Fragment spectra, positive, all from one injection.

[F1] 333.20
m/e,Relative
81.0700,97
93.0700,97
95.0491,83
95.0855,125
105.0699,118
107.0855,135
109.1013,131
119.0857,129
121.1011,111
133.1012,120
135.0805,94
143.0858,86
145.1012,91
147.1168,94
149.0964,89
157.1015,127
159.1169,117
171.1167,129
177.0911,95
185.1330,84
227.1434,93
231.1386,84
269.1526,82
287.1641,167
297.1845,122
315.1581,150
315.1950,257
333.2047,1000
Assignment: Reads as calcium adduct ion (CaC15H35NO2S+). Confidence 0.52. Retention 507 s.

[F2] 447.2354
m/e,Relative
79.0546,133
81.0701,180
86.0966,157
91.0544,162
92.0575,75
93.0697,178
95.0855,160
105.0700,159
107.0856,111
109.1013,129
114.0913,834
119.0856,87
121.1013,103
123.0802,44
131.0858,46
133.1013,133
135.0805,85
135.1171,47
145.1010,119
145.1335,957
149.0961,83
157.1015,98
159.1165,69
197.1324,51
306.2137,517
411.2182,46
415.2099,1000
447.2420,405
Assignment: Fragments with one fitting formula: 149.0961 C10H13O+, 145.1335 C7H17N2O+, 135.0805 C9H11O+, 121.1013 C9H13+, 119.0856 C9H11+, 114.0913 C6H12NO+, 109.1013 C8H13+, 107.0856 C8H11+, 105.0700 C8H9+, 95.0855 C7H11+, 93.0697 C7H9+, 91.0544 C7H7+, 86.0966 C5H12N+, 81.0701 C6H9+, 79.0546 C6H7+. Formula: undetermined. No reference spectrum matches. Retention 507 s.

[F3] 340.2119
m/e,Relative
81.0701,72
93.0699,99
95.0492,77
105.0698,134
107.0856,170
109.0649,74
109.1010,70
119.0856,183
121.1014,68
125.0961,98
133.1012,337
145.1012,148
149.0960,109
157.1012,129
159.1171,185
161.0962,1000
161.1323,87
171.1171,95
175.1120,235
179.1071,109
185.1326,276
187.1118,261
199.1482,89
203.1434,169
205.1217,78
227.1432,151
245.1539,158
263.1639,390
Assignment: Fragments with one fitting formula: 161.1323 C12H17+, 149.0960 C10H13O+, 125.0961 C8H13O+, 121.1014 C9H13+, 119.0856 C9H11+, 109.1010 C8H13+, 109.0649 C7H9O+, 107.0856 C8H11+, 105.0698 C8H9+, 95.0492 C6H7O+, 93.0699 C7H9+, 81.0701 C6H9+. Formula: undetermined. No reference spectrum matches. Retention 512 s.

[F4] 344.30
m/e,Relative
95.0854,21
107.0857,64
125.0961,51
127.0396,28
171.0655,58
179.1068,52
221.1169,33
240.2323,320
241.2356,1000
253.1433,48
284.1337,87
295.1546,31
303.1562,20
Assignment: Fragments with one fitting formula: 125.0961 C8H13O+, 107.0857 C8H11+. Formula: undetermined. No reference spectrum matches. Retention 513 s.

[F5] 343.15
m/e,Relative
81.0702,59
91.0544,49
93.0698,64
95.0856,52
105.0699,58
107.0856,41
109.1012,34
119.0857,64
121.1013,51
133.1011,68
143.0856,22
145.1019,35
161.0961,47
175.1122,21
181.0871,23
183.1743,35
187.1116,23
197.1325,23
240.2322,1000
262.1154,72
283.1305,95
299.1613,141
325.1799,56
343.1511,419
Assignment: Fragments with one fitting formula: 121.1013 C9H13+, 119.0857 C9H11+, 105.0699 C8H9+, 95.0856 C7H11+, 93.0698 C7H9+, 81.0702 C6H9+. Formula: undetermined. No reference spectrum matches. Retention 514 s.

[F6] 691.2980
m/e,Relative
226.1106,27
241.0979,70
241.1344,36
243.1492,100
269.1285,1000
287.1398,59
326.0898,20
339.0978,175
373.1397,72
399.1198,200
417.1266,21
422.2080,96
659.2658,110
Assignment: Formula: undetermined. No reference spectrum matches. Retention 544 s.

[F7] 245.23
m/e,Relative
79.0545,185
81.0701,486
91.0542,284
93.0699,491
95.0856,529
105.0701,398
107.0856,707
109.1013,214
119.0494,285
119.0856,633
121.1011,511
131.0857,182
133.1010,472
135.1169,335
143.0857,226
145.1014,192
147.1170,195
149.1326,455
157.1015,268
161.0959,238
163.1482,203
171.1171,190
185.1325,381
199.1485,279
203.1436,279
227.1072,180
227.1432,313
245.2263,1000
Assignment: Formula: undetermined. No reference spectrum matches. Retention 564 s.

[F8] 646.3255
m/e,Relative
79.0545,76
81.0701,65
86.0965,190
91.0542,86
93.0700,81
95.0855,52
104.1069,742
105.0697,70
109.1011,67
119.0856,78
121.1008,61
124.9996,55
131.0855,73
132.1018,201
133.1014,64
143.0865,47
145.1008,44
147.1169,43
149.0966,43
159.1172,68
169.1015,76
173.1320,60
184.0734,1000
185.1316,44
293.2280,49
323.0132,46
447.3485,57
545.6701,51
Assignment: Fragments with one fitting formula: 173.1320 C13H17+, 169.1015 C13H13+, 132.1018 C6H14NO2+, 131.0855 C10H11+, 121.1008 C9H13+, 119.0856 C9H11+, 109.1011 C8H13+, 105.0697 C8H9+, 104.1069 C5H14NO+, 95.0855 C7H11+, 93.0700 C7H9+, 91.0542 C7H7+, 86.0965 C5H12N+, 81.0701 C6H9+, 79.0545 C6H7+. Formula: undetermined. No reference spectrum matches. Retention 612 s.

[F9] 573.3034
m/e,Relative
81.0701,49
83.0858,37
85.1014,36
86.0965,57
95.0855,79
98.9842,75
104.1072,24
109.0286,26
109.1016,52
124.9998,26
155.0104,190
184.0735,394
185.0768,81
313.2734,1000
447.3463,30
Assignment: Fragments with one fitting formula: 109.1016 C8H13+, 95.0855 C7H11+, 86.0965 C5H12N+. Formula: undetermined. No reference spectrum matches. Retention 618 s.

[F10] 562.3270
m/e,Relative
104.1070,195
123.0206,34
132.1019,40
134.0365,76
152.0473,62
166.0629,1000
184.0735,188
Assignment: Fragments with one fitting formula: 104.1070 C5H14NO+. Formula: undetermined. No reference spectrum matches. Retention 633 s.

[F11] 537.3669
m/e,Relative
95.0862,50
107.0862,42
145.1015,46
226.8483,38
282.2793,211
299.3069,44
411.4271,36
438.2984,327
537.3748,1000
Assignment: Fragments with one fitting formula: 95.0862 C7H11+. Formula: undetermined. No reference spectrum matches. Retention 652 s.

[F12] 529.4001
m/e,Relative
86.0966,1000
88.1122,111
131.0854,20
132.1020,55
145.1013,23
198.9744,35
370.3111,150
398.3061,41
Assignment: Fragments with one fitting formula: 132.1020 C6H14NO2+, 88.1122 C5H14N+, 86.0966 C5H12N+. Formula: undetermined. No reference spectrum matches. Retention 656 s.

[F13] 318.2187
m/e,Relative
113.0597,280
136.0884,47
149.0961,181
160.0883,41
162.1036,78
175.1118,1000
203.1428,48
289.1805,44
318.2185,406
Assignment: Fragments with one fitting formula: 149.0961 C10H13O+, 113.0597 C6H9O2+. Formula: undetermined. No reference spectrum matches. Retention 661 s.

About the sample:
Source given for the study: environmental samples
Acquired on: Q Exactive
Preparation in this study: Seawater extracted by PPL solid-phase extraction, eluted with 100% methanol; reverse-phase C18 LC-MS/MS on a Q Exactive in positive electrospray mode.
Run details: method: C18 reverse phase, positive ESI, Q Exactive; latitude and longitude as deposited: 34.85 N, 121.41 W; material: seawater dissolved organic matter; extract: PPL solid-phase extraction, methanol elution
Study: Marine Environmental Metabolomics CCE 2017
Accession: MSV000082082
